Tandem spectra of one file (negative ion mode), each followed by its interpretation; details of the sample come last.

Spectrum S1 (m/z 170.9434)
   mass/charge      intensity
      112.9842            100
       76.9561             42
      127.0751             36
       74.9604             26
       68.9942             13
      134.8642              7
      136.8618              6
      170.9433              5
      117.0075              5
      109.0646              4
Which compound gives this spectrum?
Reads as inorganic or metal-containing ion. The spectrum may be mixed. RT = 1768 s CE 21.5.

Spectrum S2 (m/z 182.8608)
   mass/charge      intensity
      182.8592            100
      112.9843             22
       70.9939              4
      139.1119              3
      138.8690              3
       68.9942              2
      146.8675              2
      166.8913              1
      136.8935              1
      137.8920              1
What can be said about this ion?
Reads as inorganic or metal-containing ion. The spectrum may be mixed. RT = 1768 s CE 21.5.

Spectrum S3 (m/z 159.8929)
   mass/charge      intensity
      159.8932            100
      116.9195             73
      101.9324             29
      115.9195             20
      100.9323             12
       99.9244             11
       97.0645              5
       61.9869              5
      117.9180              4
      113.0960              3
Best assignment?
Reads as inorganic or metal-containing ion. The spectrum may be mixed. RT = 1769 s CE 21.5.

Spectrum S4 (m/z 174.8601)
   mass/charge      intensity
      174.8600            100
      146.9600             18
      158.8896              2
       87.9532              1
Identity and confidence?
Reads as inorganic or metal-containing ion. A better scan would help confirm this. The spectrum may be mixed. RT = 1769 s CE 21.5.

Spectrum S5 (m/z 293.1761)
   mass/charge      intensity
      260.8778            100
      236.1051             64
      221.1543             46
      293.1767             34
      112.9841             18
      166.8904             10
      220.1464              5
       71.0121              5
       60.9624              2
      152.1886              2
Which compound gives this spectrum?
Ion C17H25O4-, likely [M-H]- of C17H26O4; structure open. The spectrum may be mixed. RT = 1769 s CE 21.5.

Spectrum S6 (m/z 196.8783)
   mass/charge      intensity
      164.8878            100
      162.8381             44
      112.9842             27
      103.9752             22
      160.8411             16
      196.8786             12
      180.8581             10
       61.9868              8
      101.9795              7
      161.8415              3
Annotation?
Reads as inorganic or metal-containing ion. RT = 1770 s CE 21.5.

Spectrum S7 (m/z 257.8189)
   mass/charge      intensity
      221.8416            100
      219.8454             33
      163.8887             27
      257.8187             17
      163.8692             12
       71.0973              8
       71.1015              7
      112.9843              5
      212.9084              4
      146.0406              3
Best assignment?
Reads as inorganic or metal-containing ion. RT = 1770 s CE 21.5.

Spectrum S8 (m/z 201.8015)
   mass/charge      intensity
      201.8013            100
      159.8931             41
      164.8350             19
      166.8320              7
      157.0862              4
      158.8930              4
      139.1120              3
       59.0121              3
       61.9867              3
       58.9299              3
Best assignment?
Reads as inorganic or metal-containing ion. The spectrum may be mixed. RT = 1770 s CE 21.5.

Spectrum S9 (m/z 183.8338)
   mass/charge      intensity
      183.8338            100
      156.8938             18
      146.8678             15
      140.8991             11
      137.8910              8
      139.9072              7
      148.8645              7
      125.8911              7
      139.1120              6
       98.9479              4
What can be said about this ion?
Reads as inorganic or metal-containing ion. RT = 1770 s CE 21.5.

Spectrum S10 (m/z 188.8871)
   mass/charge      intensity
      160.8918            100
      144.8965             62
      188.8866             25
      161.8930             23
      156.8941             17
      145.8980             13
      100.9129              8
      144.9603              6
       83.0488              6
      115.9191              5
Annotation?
Reads as inorganic or metal-containing ion. RT = 1770 s CE 21.5.

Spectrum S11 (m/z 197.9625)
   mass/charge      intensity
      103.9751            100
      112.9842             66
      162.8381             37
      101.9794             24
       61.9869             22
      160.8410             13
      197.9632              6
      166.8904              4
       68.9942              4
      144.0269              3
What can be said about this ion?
Reads as inorganic or metal-containing ion. RT = 1771 s CE 21.5.

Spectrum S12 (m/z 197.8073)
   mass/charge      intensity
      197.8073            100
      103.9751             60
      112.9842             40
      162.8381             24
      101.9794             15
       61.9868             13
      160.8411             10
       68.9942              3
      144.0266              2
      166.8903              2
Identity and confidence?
Reads as inorganic or metal-containing ion. The spectrum may be mixed. RT = 1771 s CE 21.5.

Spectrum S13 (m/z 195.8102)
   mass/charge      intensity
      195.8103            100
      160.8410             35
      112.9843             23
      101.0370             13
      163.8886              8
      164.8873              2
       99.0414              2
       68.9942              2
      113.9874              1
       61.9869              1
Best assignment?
Reads as inorganic or metal-containing ion. RT = 1771 s CE 21.5.

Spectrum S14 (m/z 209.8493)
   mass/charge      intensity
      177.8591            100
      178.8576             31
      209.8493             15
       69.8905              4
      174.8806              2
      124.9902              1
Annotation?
Reads as inorganic or metal-containing ion. RT = 1771 s CE 21.5.

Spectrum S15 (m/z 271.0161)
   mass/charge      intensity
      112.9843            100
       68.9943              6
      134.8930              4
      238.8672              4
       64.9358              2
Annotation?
Reads as inorganic or metal-containing ion. RT = 1771 s CE 21.5.

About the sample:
Source: Solanum lycopersicum
Acquired on: Thermo Q Exactive Plus Orbitrap
Sample: material: roots; method: C30 reversed phase, negative mode; strain: Moneymaker; extract: isopropanol/chloroform/methanol lipid extraction; treatment: control (no waterlogging); chromatography: Reversed phase; Thermo Accucore C30 (150 x 2.1mm,2.6um)
Dataset: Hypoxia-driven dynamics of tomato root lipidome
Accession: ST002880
